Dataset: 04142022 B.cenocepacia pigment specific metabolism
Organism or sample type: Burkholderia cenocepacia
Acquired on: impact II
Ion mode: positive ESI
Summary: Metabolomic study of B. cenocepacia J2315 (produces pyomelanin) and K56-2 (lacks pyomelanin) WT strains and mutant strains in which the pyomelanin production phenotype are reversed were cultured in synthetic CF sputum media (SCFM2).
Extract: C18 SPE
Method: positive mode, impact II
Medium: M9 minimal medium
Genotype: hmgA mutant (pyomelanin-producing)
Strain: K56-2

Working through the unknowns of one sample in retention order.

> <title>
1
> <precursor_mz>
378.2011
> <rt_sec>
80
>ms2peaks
70.065[570] = C4H8N+;
72.081[216] = C4H10N+;
86.060[344] = C4H8NO+;
88.076[56] = C4H10NO+;
113.071[55] = C5H9N2O+;
114.055[69] = C5H8NO2+;
116.070[828] = C5H10NO2+;
120.081[144] = C8H10N+;
125.071[55] = C6H9N2O+;
131.081[170] = C5H11N2O2+;
136.075[1000] = C8H10NO+;
137.078[105];
155.081[123] = C7H11N2O2+;
223.108[63] = C11H15N2O3+;
235.144[356] = C13H19N2O2+;
236.145[55];
243.087[91];
263.139[390] = C14H19N2O3+;
279.134[71] = C14H19N2O4+;
372.180[103];
376.188[90];
378.198[117] = C19H28N3O5+ (precursor)
Tentatively Tyr-Val-Pro, CC(C)C(NC(=O)C(N)Cc1ccc(O)cc1)C(=O)N1CCCC1C(=O)O or a related isomer (C19H27N3O5, [M+H]+). Likely class: Carboxylic acids and derivatives.
Candidates for C19H27N3O5 [M+H]+, with the chance of each: Tyr-Val-Pro, CC(C)C(NC(=O)C(N)Cc1ccc(O)cc1)C(=O)N1CCCC1C(=O)O, p=0.41; Val-Tyr-Pro, CC(C)C(N)C(=O)NC(Cc1ccc(O)cc1)C(=O)N1CCCC1C(=O)O, p=0.06; not listed, p=0.53

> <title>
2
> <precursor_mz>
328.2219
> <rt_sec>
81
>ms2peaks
70.065[1000] = C4H8N+;
71.069[46];
72.081[276] = C4H10N+;
84.081[38];
86.097[351] = C5H12N+;
98.061[46] = C5H8NO+;
110.071[54] = C5H8N3+;
116.070[457] = C5H10NO2+;
120.081[56] = C8H10N+;
169.133[108] = C9H17N2O+;
183.149[106] = C10H19N2O+;
185.165[295] = C10H21N2O+;
197.128[186] = C10H17N2O2+;
211.145[88] = C11H19N2O2+;
213.160[202] = C11H21N2O2+;
215.139[126] = C10H19N2O3+;
229.154[967] = C11H21N2O3+;
230.158[83];
326.209[66];
328.223[587] = C16H30N3O4+ (precursor)
Likely formula C16H29N3O4 ([M+H]+, ion C16H30N3O4+). Likely class: Carboxylic acids and derivatives.
Candidates for C16H29N3O4 [M+H]+, with the chance of each: Diprotin B, CC(C)CC(NC(=O)C1CCCN1C(=O)C(N)C(C)C)C(=O)O, p=0.18; CCC(C)C(NC(=O)C1CCCN1C(=O)C(N)C(C)C)C(=O)O, p=0.13; not listed, p=0.69

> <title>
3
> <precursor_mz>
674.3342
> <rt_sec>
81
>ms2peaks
72.081[43] = C4H10N+;
113.071[28] = C5H9N2O+;
131.081[68] = C5H11N2O2+;
139.123[24];
159.076[156] = C6H11N2O3+;
166.134[50] = C9H16N3+;
167.118[255] = C9H15N2O+;
168.121[26];
184.144[638] = C9H18N3O+;
185.148[66];
191.066[30] = C6H11N2O5+;
244.130[43];
253.166[84];
255.134[21];
271.176[308] = C12H23N4O3+;
272.087[26];
272.180[31];
273.144[26];
290.098[21];
386.156[31] = C16H24N3O8+;
402.199[55] = C16H28N5O7+;
674.335[1000] = C28H48N7O12+ (precursor)
Tentative composition C28H48N7O12+.
